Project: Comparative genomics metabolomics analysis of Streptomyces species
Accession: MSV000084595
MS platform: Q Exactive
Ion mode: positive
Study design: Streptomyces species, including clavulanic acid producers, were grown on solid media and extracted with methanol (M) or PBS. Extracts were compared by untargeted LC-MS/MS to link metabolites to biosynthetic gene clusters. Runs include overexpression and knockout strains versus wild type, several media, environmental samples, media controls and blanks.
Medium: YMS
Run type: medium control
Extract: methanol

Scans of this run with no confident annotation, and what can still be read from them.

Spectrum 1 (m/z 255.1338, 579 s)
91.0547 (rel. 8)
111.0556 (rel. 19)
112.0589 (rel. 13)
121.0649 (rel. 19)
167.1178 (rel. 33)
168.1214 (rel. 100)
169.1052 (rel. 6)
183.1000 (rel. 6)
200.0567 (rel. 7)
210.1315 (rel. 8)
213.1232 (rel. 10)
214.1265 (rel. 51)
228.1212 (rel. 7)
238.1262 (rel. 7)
Ion formula probably C12H19N2O4+. Another ion of the same compound would help confirm this.

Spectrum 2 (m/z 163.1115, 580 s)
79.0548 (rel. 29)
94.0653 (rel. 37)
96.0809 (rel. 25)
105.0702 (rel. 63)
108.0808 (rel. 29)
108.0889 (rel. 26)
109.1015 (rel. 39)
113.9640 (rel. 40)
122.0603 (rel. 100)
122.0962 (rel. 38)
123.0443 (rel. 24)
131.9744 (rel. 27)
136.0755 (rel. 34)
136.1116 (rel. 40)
Low-mass fragments fit 122.0962 C8H12N+, 109.1015 C8H13+, 108.0808 C7H10N+, 105.0702 C8H9+, 96.0809 C6H10N+, 94.0653 C6H8N+, 79.0548 C6H7+.

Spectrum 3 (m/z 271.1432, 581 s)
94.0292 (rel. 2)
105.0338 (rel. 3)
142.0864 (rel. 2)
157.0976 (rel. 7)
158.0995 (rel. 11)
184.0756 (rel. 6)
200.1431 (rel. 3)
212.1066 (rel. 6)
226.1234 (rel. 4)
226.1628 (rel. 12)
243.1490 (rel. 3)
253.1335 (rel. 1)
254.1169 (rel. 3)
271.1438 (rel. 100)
Mass differences fit NH3 to 254.1169, H2O to 253.1335, CO to 243.1490, CH3NO to 226.1234. Low-mass fragments fit 157.0976 C7H13N2O2+, 142.0864 C7H12NO2+, 94.0292 C5H4NO+.

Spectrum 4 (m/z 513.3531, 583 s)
81.0704 (rel. 5) = C6H9+
86.0969 (rel. 4) = C5H12N+
95.0860 (rel. 6) = C7H11+
98.0604 (rel. 18) = C5H8NO+
110.0603 (rel. 5) = C6H8NO+
126.0550 (rel. 15) = C6H8NO2+
138.0548 (rel. 10) = C7H8NO2+
140.0705 (rel. 17) = C7H10NO2+
156.0654 (rel. 45) = C7H10NO3+
168.0654 (rel. 65) = C8H10NO3+
198.0760 (rel. 62) = C9H12NO4+
280.2632 (rel. 11) = C18H34NO+
298.2739 (rel. 11) = C18H36NO2+
316.2843 (rel. 100) = C18H38NO3+
Ion formula probably C27H49N2O7+.

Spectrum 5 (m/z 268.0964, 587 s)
81.0341 (rel. 82) = C5H5O+
130.0652 (rel. 7) = C9H8N+
136.0618 (rel. 34)
155.0814 (rel. 100)
167.0850 (rel. 8) = C13H11+
180.0806 (rel. 10) = C13H10N+
185.0920 (rel. 7)
194.0964 (rel. 39) = C14H12N+
204.0807 (rel. 8) = C15H10N+
209.0703 (rel. 12)
222.0910 (rel. 53) = C15H12NO+
223.1439 (rel. 63)
226.0979 (rel. 9)
250.0857 (rel. 91) = C16H12NO2+
C16H14NO3+; most likely C16H13NO3 as [M+H]+. No structure assigned.

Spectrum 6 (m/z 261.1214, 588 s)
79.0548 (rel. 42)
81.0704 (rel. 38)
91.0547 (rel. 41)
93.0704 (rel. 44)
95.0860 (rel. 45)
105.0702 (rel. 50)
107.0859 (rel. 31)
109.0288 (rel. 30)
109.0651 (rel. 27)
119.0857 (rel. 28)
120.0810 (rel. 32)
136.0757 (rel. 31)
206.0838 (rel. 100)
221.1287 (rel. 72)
Low-mass fragments fit 136.0757 C8H10NO+, 120.0810 C8H10N+, 119.0857 C9H11+, 109.0651 C7H9O+, 109.0288 C6H5O2+, 107.0859 C8H11+, 105.0702 C8H9+, 95.0860 C7H11+, 93.0704 C7H9+, 91.0547 C7H7+, 81.0704 C6H9+, 79.0548 C6H7+.

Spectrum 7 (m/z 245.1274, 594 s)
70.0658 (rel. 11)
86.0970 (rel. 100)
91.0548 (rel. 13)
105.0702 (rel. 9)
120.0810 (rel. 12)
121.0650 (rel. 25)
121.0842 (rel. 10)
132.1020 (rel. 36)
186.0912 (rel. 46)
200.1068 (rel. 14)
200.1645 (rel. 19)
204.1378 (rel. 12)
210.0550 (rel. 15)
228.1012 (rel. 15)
Mass differences fit NH3 to 228.1012, CH3NO to 200.1068. Low-mass fragments fit 121.0650 C8H9O+, 120.0810 C8H10N+, 105.0702 C8H9+, 91.0548 C7H7+, 86.0970 C5H12N+.

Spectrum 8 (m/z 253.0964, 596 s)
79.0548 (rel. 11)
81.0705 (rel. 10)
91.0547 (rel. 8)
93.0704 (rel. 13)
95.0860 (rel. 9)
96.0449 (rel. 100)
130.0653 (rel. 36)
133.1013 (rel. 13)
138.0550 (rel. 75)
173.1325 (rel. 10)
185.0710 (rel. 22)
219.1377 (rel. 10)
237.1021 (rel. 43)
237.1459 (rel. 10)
Low-mass fragments fit 138.0550 C7H8NO2+, 133.1013 C10H13+, 130.0653 C9H8N+, 96.0449 C5H6NO+, 95.0860 C7H11+, 93.0704 C7H9+, 91.0547 C7H7+. Candidate ion formulas, none certain: C15H13N2O2+ (score 0.17, explains 74%).

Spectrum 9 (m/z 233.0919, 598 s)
93.0703 (rel. 2) = C7H9+
95.0859 (rel. 3)
105.0701 (rel. 1) = C8H9+
123.0805 (rel. 1) = C8H11O+
131.0855 (rel. 2) = C10H11+
145.1010 (rel. 5) = C11H13+
159.0551 (rel. 3) = C9H7N2O+
159.1166 (rel. 3)
187.0500 (rel. 12) = C10H7N2O2+
187.1479 (rel. 9)
205.0606 (rel. 27) = C10H9N2O3+
215.0815 (rel. 3) = C12H11N2O2+
215.1428 (rel. 2)
233.0919 (rel. 100) = precursor
Likely nalidixic acid, CCn1cc(C(=O)O)c(=O)c2ccc(C)nc21 (C12H12N2O3, [M+H]+).
Structure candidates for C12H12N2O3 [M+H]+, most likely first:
- nalidixic acid, CCn1cc(C(=O)O)c(=O)c2ccc(C)nc21: 85%
- something else: 15%

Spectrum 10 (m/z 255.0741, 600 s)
81.0705 (rel. 5) = C6H9+
91.0547 (rel. 3) = C7H7+
93.0703 (rel. 4) = C7H9+
95.0860 (rel. 4)
96.0450 (rel. 3) = C5H6NO+
107.0858 (rel. 3) = C8H11+
109.1015 (rel. 3)
121.1014 (rel. 3)
177.0659 (rel. 3) = C9H9N2O2+
185.0711 (rel. 10) = C11H9N2O+
213.0664 (rel. 3) = C12H9N2O2+
237.1023 (rel. 16)
237.1384 (rel. 3)
255.0742 (rel. 100) = precursor
Ion formula probably C12H12N2NaO3+. Another ion of the same compound would help confirm this.

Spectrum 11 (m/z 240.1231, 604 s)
91.0547 (rel. 22) = C7H7+
105.0339 (rel. 27) = C7H5O+
105.0702 (rel. 38) = C8H9+
121.0651 (rel. 24) = C8H9O+
144.0444 (rel. 100) = C9H6NO+
146.0600 (rel. 25) = C9H8NO+
149.0710 (rel. 36)
174.0549 (rel. 23) = C10H8NO2+
200.0681 (rel. 23)
201.1023 (rel. 49)
201.1638 (rel. 22)
212.0900 (rel. 50)
214.0862 (rel. 36)
224.0892 (rel. 28)
Ion formula probably C12H18NO4+. Another ion of the same compound would help confirm this.

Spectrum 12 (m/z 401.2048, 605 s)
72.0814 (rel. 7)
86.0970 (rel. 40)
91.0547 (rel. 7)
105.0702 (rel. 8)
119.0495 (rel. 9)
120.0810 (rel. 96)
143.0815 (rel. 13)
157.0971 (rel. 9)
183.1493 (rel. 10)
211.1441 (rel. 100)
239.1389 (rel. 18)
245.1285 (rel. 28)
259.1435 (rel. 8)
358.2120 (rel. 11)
Low-mass fragments fit 157.0971 C7H13N2O2+, 143.0815 C6H11N2O2+, 120.0810 C8H10N+, 105.0702 C8H9+, 91.0547 C7H7+, 86.0970 C5H12N+.

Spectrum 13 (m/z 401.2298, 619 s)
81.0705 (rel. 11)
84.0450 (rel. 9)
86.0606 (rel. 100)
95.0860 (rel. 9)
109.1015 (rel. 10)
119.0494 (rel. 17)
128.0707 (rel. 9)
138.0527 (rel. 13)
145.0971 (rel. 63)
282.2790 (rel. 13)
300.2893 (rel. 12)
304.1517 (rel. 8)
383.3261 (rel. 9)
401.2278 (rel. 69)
Low-mass fragments fit 145.0971 C6H13N2O2+, 128.0707 C6H10NO2+, 109.1015 C8H13+, 95.0860 C7H11+, 86.0606 C4H8NO+, 84.0450 C4H6NO+, 81.0705 C6H9+.

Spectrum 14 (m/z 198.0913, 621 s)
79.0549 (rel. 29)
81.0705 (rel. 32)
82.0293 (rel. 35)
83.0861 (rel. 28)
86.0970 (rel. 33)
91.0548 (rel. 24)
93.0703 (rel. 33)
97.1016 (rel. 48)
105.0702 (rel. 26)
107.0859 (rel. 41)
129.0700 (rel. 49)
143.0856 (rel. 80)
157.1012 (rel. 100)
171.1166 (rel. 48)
Ion formula probably C13H12NO+. Another ion of the same compound would help confirm this.

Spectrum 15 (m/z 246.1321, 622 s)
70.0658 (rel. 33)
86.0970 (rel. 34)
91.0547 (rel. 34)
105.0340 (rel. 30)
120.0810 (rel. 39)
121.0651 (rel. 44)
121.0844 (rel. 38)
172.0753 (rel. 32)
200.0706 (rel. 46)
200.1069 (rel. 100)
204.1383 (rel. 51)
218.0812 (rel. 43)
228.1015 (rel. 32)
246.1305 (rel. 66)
Low-mass fragments fit 120.0810 C8H10N+, 91.0547 C7H7+, 86.0970 C5H12N+.

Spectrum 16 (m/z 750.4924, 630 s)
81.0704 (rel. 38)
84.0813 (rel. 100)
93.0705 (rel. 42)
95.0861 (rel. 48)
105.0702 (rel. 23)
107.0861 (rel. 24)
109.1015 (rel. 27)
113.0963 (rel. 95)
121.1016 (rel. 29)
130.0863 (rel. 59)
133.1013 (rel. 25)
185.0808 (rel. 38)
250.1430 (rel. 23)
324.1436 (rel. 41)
Low-mass fragments fit 133.1013 C10H13+, 130.0863 C6H12NO2+, 121.1016 C9H13+, 113.0963 C7H13O+, 109.1015 C8H13+, 107.0861 C8H11+, 105.0702 C8H9+, 95.0861 C7H11+, 93.0705 C7H9+, 84.0813 C5H10N+, 81.0704 C6H9+. Candidate ion formulas, none certain: C45H68NO8+ (score 0.15, explains 90%).

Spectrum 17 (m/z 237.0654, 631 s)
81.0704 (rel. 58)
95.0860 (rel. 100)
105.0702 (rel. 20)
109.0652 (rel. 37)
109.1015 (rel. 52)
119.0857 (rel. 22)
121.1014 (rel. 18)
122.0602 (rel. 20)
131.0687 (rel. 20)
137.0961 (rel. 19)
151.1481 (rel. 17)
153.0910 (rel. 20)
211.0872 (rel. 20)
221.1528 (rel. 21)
Low-mass fragments fit 122.0602 C7H8NO+, 105.0702 C8H9+, 81.0704 C6H9+.

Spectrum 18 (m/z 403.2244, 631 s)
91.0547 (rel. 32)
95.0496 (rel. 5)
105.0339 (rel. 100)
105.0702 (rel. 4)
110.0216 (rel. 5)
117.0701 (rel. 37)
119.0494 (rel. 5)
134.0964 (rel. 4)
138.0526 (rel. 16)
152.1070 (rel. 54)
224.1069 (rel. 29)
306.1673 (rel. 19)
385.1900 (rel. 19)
Low-mass fragments fit 152.1070 C9H14NO+, 117.0701 C9H9+, 91.0547 C7H7+.

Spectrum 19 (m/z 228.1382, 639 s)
70.0658 (rel. 10) = C4H8N+
81.0704 (rel. 10) = C6H9+
86.0064 (rel. 34)
91.0547 (rel. 9) = C7H7+
105.0703 (rel. 10) = C8H9+
109.1015 (rel. 34) = C8H13+
135.0916 (rel. 14)
144.0444 (rel. 100) = C9H6NO+
150.0914 (rel. 19) = C9H12NO+
151.0948 (rel. 28)
173.1174 (rel. 9)
202.0320 (rel. 20)
211.0867 (rel. 49)
211.1277 (rel. 11)
Composition C15H18NO+; not identified further. This scan alone may not settle the call.

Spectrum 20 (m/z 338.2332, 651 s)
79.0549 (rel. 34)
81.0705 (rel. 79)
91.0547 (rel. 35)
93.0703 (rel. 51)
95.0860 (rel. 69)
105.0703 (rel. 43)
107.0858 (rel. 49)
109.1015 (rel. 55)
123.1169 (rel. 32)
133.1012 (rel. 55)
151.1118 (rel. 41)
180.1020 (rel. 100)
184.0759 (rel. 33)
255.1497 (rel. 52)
Low-mass fragments fit 151.1118 C10H15O+, 133.1012 C10H13+, 123.1169 C9H15+, 109.1015 C8H13+, 107.0858 C8H11+, 105.0703 C8H9+, 95.0860 C7H11+, 93.0703 C7H9+, 91.0547 C7H7+.

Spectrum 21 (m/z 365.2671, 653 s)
71.0853 (rel. 10) = C5H11+
85.0643 (rel. 31) = C5H9O+
93.0693 (rel. 12) = C7H9+
95.0860 (rel. 14) = C7H11+
107.0858 (rel. 17) = C8H11+
123.0807 (rel. 12) = C8H11O+
135.1168 (rel. 11) = C10H15+
151.1117 (rel. 10) = C10H15O+
167.1431 (rel. 11) = C11H19O+
245.1899 (rel. 28) = C17H25O+
263.2007 (rel. 30) = C17H27O2+
281.1259 (rel. 100)
329.2471 (rel. 12) = C22H33O2+
347.2581 (rel. 27) = C22H35O3+
Composition C22H37O4+; not identified further.

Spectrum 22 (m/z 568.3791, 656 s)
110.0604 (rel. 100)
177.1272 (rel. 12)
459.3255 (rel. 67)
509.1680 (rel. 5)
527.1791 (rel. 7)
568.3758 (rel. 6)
Low-mass fragments fit 110.0604 C6H8NO+. Candidate ion formulas, none certain: C38H50NO3+ (score 0.12, explains 86%).

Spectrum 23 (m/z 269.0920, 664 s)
79.0549 (rel. 5) = C6H7+
81.0705 (rel. 11)
93.0704 (rel. 8) = C7H9+
95.0860 (rel. 10)
107.0859 (rel. 8)
109.1016 (rel. 8)
121.1014 (rel. 9)
181.0760 (rel. 8) = C12H9N2+
195.0911 (rel. 15) = C13H11N2+
196.0757 (rel. 25) = C13H10NO+
227.0816 (rel. 10) = C13H11N2O2+
241.0970 (rel. 100) = C14H13N2O2+
251.2006 (rel. 9)
269.0920 (rel. 93) = precursor
Composition C15H13N2O3+; not identified further. This scan alone may not settle the call.

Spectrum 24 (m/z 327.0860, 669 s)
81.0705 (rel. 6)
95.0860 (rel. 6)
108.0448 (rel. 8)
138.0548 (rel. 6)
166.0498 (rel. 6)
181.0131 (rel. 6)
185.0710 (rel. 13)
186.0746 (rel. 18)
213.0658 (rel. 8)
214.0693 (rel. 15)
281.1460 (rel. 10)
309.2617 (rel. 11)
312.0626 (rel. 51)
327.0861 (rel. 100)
Ion formula probably C18H15O6+.

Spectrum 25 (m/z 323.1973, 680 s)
74.0243 (rel. 7) = C2H4NO2+
79.0548 (rel. 6) = C6H7+
81.0705 (rel. 7) = C6H9+
93.0704 (rel. 14) = C7H9+
95.0860 (rel. 6) = C7H11+
121.1014 (rel. 15) = C9H13+
130.0863 (rel. 6) = C6H12NO2+
136.1121 (rel. 11) = C9H14N+
138.1278 (rel. 100) = C9H16N+
148.1120 (rel. 5) = C10H14N+
164.1070 (rel. 26) = C10H14NO+
174.0914 (rel. 14) = C11H12NO+
192.1017 (rel. 6) = C11H14NO2+
305.1845 (rel. 8)
Ion formula probably C17H27N2O4+.

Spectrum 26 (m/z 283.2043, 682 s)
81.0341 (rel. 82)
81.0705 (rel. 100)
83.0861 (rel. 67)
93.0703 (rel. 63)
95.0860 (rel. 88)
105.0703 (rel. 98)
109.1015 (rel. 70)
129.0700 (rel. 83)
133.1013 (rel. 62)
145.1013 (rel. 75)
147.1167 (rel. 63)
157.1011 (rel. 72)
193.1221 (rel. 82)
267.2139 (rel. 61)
Low-mass fragments fit 157.1011 C12H13+, 147.1167 C11H15+, 145.1013 C11H13+, 133.1013 C10H13+, 129.0700 C10H9+, 109.1015 C8H13+, 105.0703 C8H9+, 95.0860 C7H11+, 93.0703 C7H9+, 83.0861 C6H11+, 81.0705 C6H9+, 81.0341 C5H5O+.

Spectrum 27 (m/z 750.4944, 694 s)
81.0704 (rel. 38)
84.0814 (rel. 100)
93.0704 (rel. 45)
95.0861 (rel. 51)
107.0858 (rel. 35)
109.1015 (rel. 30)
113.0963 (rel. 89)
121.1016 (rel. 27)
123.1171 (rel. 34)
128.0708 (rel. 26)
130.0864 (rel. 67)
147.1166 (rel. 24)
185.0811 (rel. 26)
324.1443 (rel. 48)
Low-mass fragments fit 147.1166 C11H15+, 130.0864 C6H12NO2+, 128.0708 C6H10NO2+, 123.1171 C9H15+, 121.1016 C9H13+, 113.0963 C7H13O+, 109.1015 C8H13+, 107.0858 C8H11+, 95.0861 C7H11+, 93.0704 C7H9+, 81.0704 C6H9+.

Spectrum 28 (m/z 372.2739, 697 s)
81.0705 (rel. 27) = C6H9+
83.0860 (rel. 21) = C6H11+
91.0547 (rel. 18) = C7H7+
93.0705 (rel. 22) = C7H9+
95.0860 (rel. 26) = C7H11+
100.0397 (rel. 42) = C4H6NO2+
105.0702 (rel. 26) = C8H9+
107.0858 (rel. 18) = C8H11+
109.1015 (rel. 20) = C8H13+
180.1019 (rel. 20) = C10H14NO2+
232.1326 (rel. 20)
309.2616 (rel. 64)
325.2133 (rel. 27)
355.2664 (rel. 100)
Ion formula probably C20H38NO5+.

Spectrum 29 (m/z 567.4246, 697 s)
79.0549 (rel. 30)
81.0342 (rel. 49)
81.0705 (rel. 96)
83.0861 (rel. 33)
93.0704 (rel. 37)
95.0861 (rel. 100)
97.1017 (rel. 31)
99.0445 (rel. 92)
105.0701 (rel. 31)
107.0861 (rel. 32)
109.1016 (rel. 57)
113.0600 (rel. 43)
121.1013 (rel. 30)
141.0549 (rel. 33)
Low-mass fragments fit 141.0549 C7H9O3+, 121.1013 C9H13+, 113.0600 C6H9O2+, 109.1016 C8H13+, 107.0861 C8H11+, 105.0701 C8H9+, 99.0445 C5H7O2+, 97.1017 C7H13+, 95.0861 C7H11+, 93.0704 C7H9+, 83.0861 C6H11+.
